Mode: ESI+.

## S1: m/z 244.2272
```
(81.0702,198) (C6H9+)
(83.0857,214) (C6H11+)
(95.0855,338) (C7H11+)
(109.1011,309) (C8H13+)
(121.1015,310) (C9H13+)
(149.1326,166) (C11H17+ (loss of C3H13NO2))
(151.1481,149) (C11H19+ (loss of C3H11NO2))
(163.1482,185) (C12H19+ (loss of C2H11NO2))
(180.1747,284) (C12H22N+ (loss of C2H8O2))
(191.1792,142) (C14H23+ (loss of 2 H2O + NH3))
(212.1650,299)
(226.1805,999)
(227.2006,878) (C14H27O2+ (loss of NH3))
(244.2272,485) (precursor)
```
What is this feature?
Ion formula C14H30NO2+; adduct and structure open. Confidence 1.00. Observed at 9.7 min.

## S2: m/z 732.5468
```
(97.0650,39)
(99.0804,55) (C6H11O+)
(101.0963,41) (C6H13O+)
(115.0754,184) (C6H11O2+)
(117.0911,999) (C6H13O2+)
(175.1330,400) (C9H19O3+)
(233.1749,170) (C12H25O4+)
(291.2169,35)
```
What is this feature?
[M+NH4]+ of C36H74O13, probably PPG (12), CC(O)COC(C)COC(C)COC(C)COC(C)COC(C)COC(C)COC(C)COC(C)COC(C)COC(C)COC(C)CO. Class: Organooxygen compounds. Confidence 0.89. Observed at 9.7 min.
Possible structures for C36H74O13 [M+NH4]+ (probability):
  PPG (12), CC(O)COC(C)COC(C)COC(C)COC(C)COC(C)COC(C)COC(C)COC(C)COC(C)COC(C)COC(C)CO 0.89
  other 0.11

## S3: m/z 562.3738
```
(81.0698,34)
(86.0965,37)
(91.0542,30)
(93.0699,30)
(95.0857,35)
(104.1071,999) (C5H14NO+)
(105.0699,30)
(107.0855,27)
(119.0859,39)
(132.1019,208) (C6H14NO2+)
(135.0804,27)
(145.1012,38)
(178.1075,60) (C7H16NO4+)
(562.3744,711) (precursor)
```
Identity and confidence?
[M+H]+ of C32H51NO7; a weak lead is LDGCC 22:6, CCC=CCC=CCC=CCC=CCC=CCC=CCCC(=O)OCC(O)COC(OCC[N+](C)(C)C)C(=O)[O-] or something close to it. Confidence 0.64. Observed at 9.7 min.
Possible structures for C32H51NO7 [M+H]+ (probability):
  LDGCC 22:6, CCC=CCC=CCC=CCC=CCC=CCC=CCCC(=O)OCC(O)COC(OCC[N+](C)(C)C)C(=O)[O-] 0.64
  CCC=CCC=CCC=CCC=CCC=CCC=CCCC(=O)OC(CO)COC(OCC[N+](C)(C)C)C(=O)[O-] (in silico) 0.03
  other 0.33

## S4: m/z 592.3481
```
(81.0701,143) (C6H9+)
(91.0542,102) (C7H7+)
(93.0699,121) (C7H9+)
(95.0492,142) (C6H7O+)
(105.0698,107) (C8H9+)
(107.0856,108) (C8H11+)
(109.0647,107) (C7H9O+)
(116.0709,169) (C5H10NO2+)
(119.0855,138) (C9H11+)
(130.0499,516) (C5H8NO3+)
(134.0812,329) (C5H12NO3+)
(144.0657,999) (C6H10NO3+)
(190.0711,729) (C7H12NO5+)
(592.3511,282) (precursor)
```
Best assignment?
Best ion formula, uncertain: C32H50NO9+. This scan alone may not settle the call. Confidence 0.74. Observed at 9.7 min.

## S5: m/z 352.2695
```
(81.0701,697) (C6H9+)
(95.0856,813) (C7H11+)
(107.0856,209) (C8H11+)
(109.1013,565) (C8H13+)
(121.1013,247) (C9H13+)
(123.1169,261) (C9H15+)
(171.1381,930) (C10H19O2+)
(257.1537,229)
(267.1598,249)
(275.1646,220)
(285.1492,238)
(303.1594,219)
(317.2839,292)
(335.2946,999)
```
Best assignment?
Best ion formula, uncertain: C17H38NO6+. Confidence 0.56. Observed at 9.7 min.

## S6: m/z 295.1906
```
(89.0598,112)
(95.0857,86) (C7H11+)
(99.0441,99) (C5H7O2+)
(107.0854,65) (C8H11+)
(119.0854,67) (C9H11+)
(121.1011,75) (C9H13+)
(151.0972,83) (C6H15O4+)
(161.0960,66) (C11H13O+)
(175.1115,95) (C12H15O+)
(203.1427,82) (C14H19O+ (loss of C3H8O3))
(207.1015,72) (C12H15O3+ (loss of C5H12O))
(235.1693,111) (C15H23O2+ (loss of C2H4O2))
(263.1644,999) (C16H23O3+ (loss of CH4O))
(295.1938,203) (precursor)
```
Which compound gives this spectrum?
C17H27O4+; most likely C17H26O4 as [M+H]+. No structure assigned. Confidence 0.85. Observed at 9.8 min.

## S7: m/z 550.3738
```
(79.0544,78) (C6H7+)
(81.0701,87) (C6H9+)
(95.0858,79) (C7H11+)
(97.0648,83) (C6H9O+)
(105.0698,80) (C8H9+)
(107.0856,88) (C8H11+)
(111.0441,223) (C6H7O2+)
(111.0807,92) (C7H11O+)
(115.0754,106) (C6H11O2+)
(129.0548,106) (C6H9O3+)
(143.0705,193) (C7H11O3+)
(359.1710,94)
(373.1859,425)
(550.3762,999) (precursor)
```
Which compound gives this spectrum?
Best ion formula, uncertain: C31H52NO7+. This scan alone may not settle the call. Confidence 0.87. Observed at 9.8 min.

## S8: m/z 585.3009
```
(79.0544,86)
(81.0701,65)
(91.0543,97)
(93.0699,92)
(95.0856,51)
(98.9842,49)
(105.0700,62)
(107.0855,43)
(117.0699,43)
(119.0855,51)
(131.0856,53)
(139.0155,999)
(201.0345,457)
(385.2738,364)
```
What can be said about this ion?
By mass alone: 131.0856 C10H11+, 119.0855 C9H11+, 105.0700 C8H9+, 95.0856 C7H11+, 93.0699 C7H9+, 91.0543 C7H7+, 81.0701 C6H9+, 79.0544 C6H7+. Observed at 9.8 min.

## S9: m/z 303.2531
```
(81.0701,565) (C6H9+)
(85.1013,331) (C6H13+)
(95.0856,999) (C7H11+)
(109.1013,693) (C8H13+)
(119.0858,367) (C9H11+)
(121.1011,344) (C9H13+)
(133.1014,392) (C10H13+)
(147.1168,321) (C11H15+)
(149.0599,744)
(173.1324,539)
(243.1382,566)
(271.1329,361)
(285.1848,454)
(285.2430,841) (C17H33O3+ (loss of H2O))
```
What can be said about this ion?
A weak lead: MG 14:0, C17H34O4, [M+H]+. Confidence 0.60. Observed at 9.8 min.

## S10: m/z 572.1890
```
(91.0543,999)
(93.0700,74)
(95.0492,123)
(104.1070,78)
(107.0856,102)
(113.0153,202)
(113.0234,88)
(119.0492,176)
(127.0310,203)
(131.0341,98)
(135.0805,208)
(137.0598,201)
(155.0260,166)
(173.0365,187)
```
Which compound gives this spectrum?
By mass alone: 137.0598 C8H9O2+, 135.0805 C9H11O+, 131.0341 C5H7O4+, 113.0234 C5H5O3+, 107.0856 C8H11+, 104.1070 C5H14NO+, 95.0492 C6H7O+, 93.0700 C7H9+, 91.0543 C7H7+. Ranked ion formulas (unconfirmed): C25H35NO12P+, score 0.27. Observed at 9.8 min.

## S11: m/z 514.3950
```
(85.1014,173) (C6H13+)
(87.0443,48) (C4H7O2+)
(89.0598,999) (C4H9O2+)
(95.0856,21)
(117.0912,60) (C6H13O2+)
(133.0860,551) (C6H13O3+)
(161.0963,29)
(177.1123,153) (C8H17O4+)
(215.2009,72) (C13H27O2+)
(221.1383,33)
(259.2272,48) (C15H31O3+)
(283.1741,23)
(371.2277,59) (C16H35O9+)
(497.3679,109) (C25H53O9+ (loss of NH3))
```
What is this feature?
Tentatively CCCCCCCCCOCCOCCOCCOCCOCCOCCOCCOCCO (C25H52O9, [M+NH4]+). Class: Organooxygen compounds. Confidence 0.64. Observed at 9.9 min.
Possible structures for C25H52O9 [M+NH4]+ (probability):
  CCCCCCCCCOCCOCCOCCOCCOCCOCCOCCOCCO 0.64
  other 0.36

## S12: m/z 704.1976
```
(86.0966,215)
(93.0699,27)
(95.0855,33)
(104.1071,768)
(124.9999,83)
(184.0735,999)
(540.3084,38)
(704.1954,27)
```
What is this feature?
Ranked ion formulas (unconfirmed): C36H34NO14+, score 0.64. Assuming C36H34NO14+: fragments: 104.1071 C5H14NO+, 86.0966 C5H12N+. Observed at 9.9 min.

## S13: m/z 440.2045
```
(83.0493,73) (C5H7O+)
(97.0648,23)
(101.0597,78) (C5H9O2+)
(111.0441,519) (C6H7O2+)
(115.0754,68) (C6H11O2+)
(129.0546,211) (C6H9O3+)
(143.0704,107) (C7H11O3+)
(161.0810,34)
(169.0861,51) (C9H13O3+)
(201.1121,999) (C10H17O4+)
(263.1046,995) (C12H20ClO4+)
```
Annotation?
Best ion formula, uncertain: C19H35ClNO8+. Confidence 0.55. Observed at 9.9 min.

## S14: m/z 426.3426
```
(85.1013,169) (C6H13+)
(87.0442,28)
(89.0598,999) (C4H9O2+)
(115.0391,30)
(133.0860,532) (C6H13O3+)
(177.1123,160) (C8H17O4+)
(195.1223,29)
(207.0422,26)
(215.2010,72) (C13H27O2+)
(239.1490,28)
(259.2273,36)
(277.1206,69)
(283.1753,220) (C12H27O7+)
(409.3162,227) (C21H45O7+ (loss of NH3))
```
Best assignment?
Tentatively CCCCCCCCCOCCOCCOCCOCCOCCOCCO (C21H44O7, [M+NH4]+). Class: Organooxygen compounds. Confidence 0.64. Observed at 9.9 min.
Possible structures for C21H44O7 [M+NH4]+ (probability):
  CCCCCCCCCOCCOCCOCCOCCOCCOCCO 0.64
  other 0.36

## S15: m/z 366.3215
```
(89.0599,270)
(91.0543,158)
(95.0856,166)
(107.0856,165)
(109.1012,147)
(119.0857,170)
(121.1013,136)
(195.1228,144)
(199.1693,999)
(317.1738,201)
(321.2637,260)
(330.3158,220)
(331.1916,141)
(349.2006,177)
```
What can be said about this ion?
Precursor loses C2H7N to 321.2637. By mass alone: 121.1013 C9H13+, 119.0857 C9H11+, 109.1012 C8H13+, 107.0856 C8H11+, 95.0856 C7H11+, 91.0543 C7H7+, 89.0599 C4H9O2+. Observed at 9.9 min.

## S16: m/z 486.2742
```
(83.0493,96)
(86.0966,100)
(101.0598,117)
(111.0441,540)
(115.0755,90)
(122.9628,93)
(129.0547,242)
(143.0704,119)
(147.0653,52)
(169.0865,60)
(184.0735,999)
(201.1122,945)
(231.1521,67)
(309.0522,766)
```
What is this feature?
By mass alone: 169.0865 C9H13O3+, 147.0653 C6H11O4+, 143.0704 C7H11O3+, 129.0547 C6H9O3+, 115.0755 C6H11O2+, 111.0441 C6H7O2+, 101.0598 C5H9O2+, 86.0966 C5H12N+, 83.0493 C5H7O+. Observed at 9.9 min.

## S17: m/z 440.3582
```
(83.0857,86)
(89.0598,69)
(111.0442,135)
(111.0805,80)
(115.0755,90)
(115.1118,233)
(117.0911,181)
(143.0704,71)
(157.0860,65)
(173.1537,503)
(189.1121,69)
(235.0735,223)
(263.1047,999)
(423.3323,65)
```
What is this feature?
C22H50NO7+; most likely C22H46O7 as [M+NH4]+. No structure assigned. Observed at 9.9 min.

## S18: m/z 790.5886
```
(87.0440,23)
(97.0648,44) (C6H9O+)
(99.0806,59) (C6H11O+)
(101.0964,40) (C6H13O+)
(115.0754,182) (C6H11O2+)
(117.0911,999) (C6H13O2+)
(175.1330,395) (C9H19O3+)
(184.0735,30)
(233.1748,132) (C12H25O4+)
(291.2163,28)
```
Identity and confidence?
[M+NH4]+ of C39H80O14, probably CC(O)COC(C)COC(C)COC(C)COC(C)COC(C)COC(C)COC(C)COC(C)COC(C)COC(C)COC(C)COC(C)CO. Confidence 0.76. Observed at 10.0 min.
Possible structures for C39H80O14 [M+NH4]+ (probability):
  CC(O)COC(C)COC(C)COC(C)COC(C)COC(C)COC(C)COC(C)COC(C)COC(C)COC(C)COC(C)COC(C)CO 0.76
  other 0.24

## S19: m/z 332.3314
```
(81.0701,35)
(91.0543,123) (C7H7+)
(95.0856,55) (C7H11+)
(109.1011,41) (C8H13+)
(117.0700,38)
(119.0856,999) (C9H11+)
(121.1013,49) (C9H13+)
(136.1120,38)
(149.0598,93)
(187.1481,83)
(205.1586,71)
(212.2374,210) (C14H30N+)
(237.1849,114)
(332.3314,736) (precursor)
```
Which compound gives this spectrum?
[M]+ of C23H42N; a weak lead is dodecyl-[(4-ethylphenyl)methyl]-dimethylazanium, CCCCCCCCCCCC[N+](C)(C)Cc1ccc(CC)cc1 or something close to it. Confidence 0.65. Observed at 10.0 min.
Possible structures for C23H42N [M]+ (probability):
  dodecyl-[(4-ethylphenyl)methyl]-dimethylazanium, CCCCCCCCCCCC[N+](C)(C)Cc1ccc(CC)cc1 0.65
  other 0.35

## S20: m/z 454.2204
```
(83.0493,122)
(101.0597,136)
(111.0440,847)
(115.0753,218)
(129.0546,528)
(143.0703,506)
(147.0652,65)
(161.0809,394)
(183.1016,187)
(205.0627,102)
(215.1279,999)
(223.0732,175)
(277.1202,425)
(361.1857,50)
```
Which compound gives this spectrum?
By mass alone: 161.0809 C7H13O4+, 147.0652 C6H11O4+, 143.0703 C7H11O3+, 129.0546 C6H9O3+, 115.0753 C6H11O2+, 111.0440 C6H7O2+, 101.0597 C5H9O2+, 83.0493 C5H7O+. Ranked ion formulas (unconfirmed): C19H37NO9P+, score 0.23. Observed at 10.0 min.

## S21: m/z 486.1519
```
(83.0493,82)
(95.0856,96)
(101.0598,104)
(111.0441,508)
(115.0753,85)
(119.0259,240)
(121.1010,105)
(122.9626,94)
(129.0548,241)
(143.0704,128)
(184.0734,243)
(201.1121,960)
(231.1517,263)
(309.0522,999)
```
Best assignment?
By mass alone: 143.0704 C7H11O3+, 129.0548 C6H9O3+, 121.1010 C9H13+, 115.0753 C6H11O2+, 111.0441 C6H7O2+, 101.0598 C5H9O2+, 95.0856 C7H11+, 83.0493 C5H7O+. Observed at 10.0 min.

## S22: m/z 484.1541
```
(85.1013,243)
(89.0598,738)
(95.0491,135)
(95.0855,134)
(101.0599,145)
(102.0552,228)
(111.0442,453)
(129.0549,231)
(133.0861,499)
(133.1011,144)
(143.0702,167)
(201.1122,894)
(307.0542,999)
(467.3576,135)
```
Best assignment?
By mass alone: 143.0702 C7H11O3+, 133.1011 C10H13+, 133.0861 C6H13O3+, 129.0549 C6H9O3+, 111.0442 C6H7O2+, 102.0552 C4H8NO2+, 101.0599 C5H9O2+, 95.0855 C7H11+, 95.0491 C6H7O+, 89.0598 C4H9O2+, 85.1013 C6H13+. Observed at 10.0 min.

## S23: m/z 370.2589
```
(111.0441,21)
(153.0548,32)
(181.0496,36)
(191.1067,22)
(209.1174,651) (C12H17O3+)
(237.1123,999)
(251.1278,24)
(269.1385,385) (C14H21O5+)
(293.1750,240) (C17H25O4+ (loss of C3H11NO))
(325.2012,438) (C18H29O5+ (loss of C2H7N))
```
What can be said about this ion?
Best ion formula, uncertain: C20H36NO5+. Confidence 0.60. Observed at 10.0 min.

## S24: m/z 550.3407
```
(81.0701,271) (C6H9+)
(95.0855,219) (C7H11+)
(109.1012,194) (C8H13+)
(123.1169,141) (C9H15+)
(137.1326,452) (C10H17+)
(155.1432,379) (C10H19O+)
(163.1119,175) (C11H15O+)
(183.1380,144) (C11H19O2+)
(219.1746,265) (C15H23O+)
(267.2325,150) (C17H31O2+)
(323.1855,372)
(417.3360,356)
(435.3474,999)
(476.3009,121)
```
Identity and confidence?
C27H52NO8S+; most likely C27H48O8S as [M+NH4]+. No structure assigned. Confidence 0.85. Observed at 10.0 min.

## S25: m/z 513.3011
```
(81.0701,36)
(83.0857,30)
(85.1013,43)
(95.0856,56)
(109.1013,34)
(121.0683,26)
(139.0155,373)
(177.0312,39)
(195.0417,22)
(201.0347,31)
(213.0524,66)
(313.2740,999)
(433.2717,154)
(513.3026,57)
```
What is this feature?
By mass alone: 95.0856 C7H11+. Ranked ion formulas (unconfirmed): C29H46NaO4S+, score 0.15. Observed at 10.0 min.

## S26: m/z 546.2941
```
(81.0701,84) (C6H9+)
(85.1014,74) (C6H13+)
(89.0599,34)
(95.0856,143) (C7H11+)
(97.1013,58) (C7H13+)
(109.1013,92) (C8H13+)
(111.1169,51) (C8H15+)
(123.1168,56) (C9H15+)
(137.1326,34)
(211.2058,223) (C14H27O+)
(229.2165,58) (C14H29O2+)
(236.1496,96) (C10H22NO5+)
(285.2427,999) (C17H33O3+)
(303.2533,136) (C17H35O4+)
```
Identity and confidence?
A weak lead: SQMG 14:0, C23H44O11S, [M+NH4]+. Confidence 0.66. Observed at 10.0 min.

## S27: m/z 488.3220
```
(87.0442,111) (C4H7O2+)
(89.0598,999) (C4H9O2+)
(95.0857,49) (C7H11+)
(107.0855,50) (C8H11+)
(133.0860,389) (C6H13O3+)
(175.0970,76) (C8H15O4+)
(177.1121,240) (C8H17O4+)
(195.1227,73) (C8H19O5+)
(215.1433,46) (C15H19O+)
(233.1523,80)
(261.1853,59) (C17H25O2+)
(277.1811,52)
(321.2065,130)
(435.2897,55)
```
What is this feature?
Best ion formula, uncertain: C25H46NO8+. Confidence 0.64. Observed at 10.0 min.

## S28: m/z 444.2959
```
(85.1013,55) (C6H13+)
(87.0443,45) (C4H7O2+)
(89.0598,445) (C4H9O2+)
(95.0855,31)
(107.0853,32)
(109.1012,35)
(115.0755,999) (C6H11O2+)
(121.1015,34)
(131.0704,37)
(133.0860,654) (C6H13O3+)
(177.0913,32)
(233.1499,33)
(261.1853,47)
(277.1793,32)
```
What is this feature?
C23H42NO7+; most likely C23H38O7 as [M+NH4]+. No structure assigned. This scan alone may not settle the call. Confidence 0.74. Observed at 10.0 min.

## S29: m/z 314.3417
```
(83.0857,48) (C6H11+)
(95.0856,29)
(97.1012,49) (C7H13+)
(109.1012,86) (C8H13+)
(111.1168,29)
(123.1168,23)
(137.0962,34)
(149.1326,36)
(233.2265,29)
(261.2217,28)
(279.2321,139)
(296.3313,999) (C20H42N+ (loss of H2O))
(297.2425,56)
(314.3418,359) (precursor)
```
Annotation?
Probably SPB 20:0;O, C20H43NO, as [M+H]+. Confidence 0.72. Observed at 10.1 min.

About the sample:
Source given for the study: Ocean Environmental Samples
Acquired on: Q Exactive
Run details: method: Q Exactive LC-MS
Dataset: 220420 PlumesBlooms EnvMetabOrbi
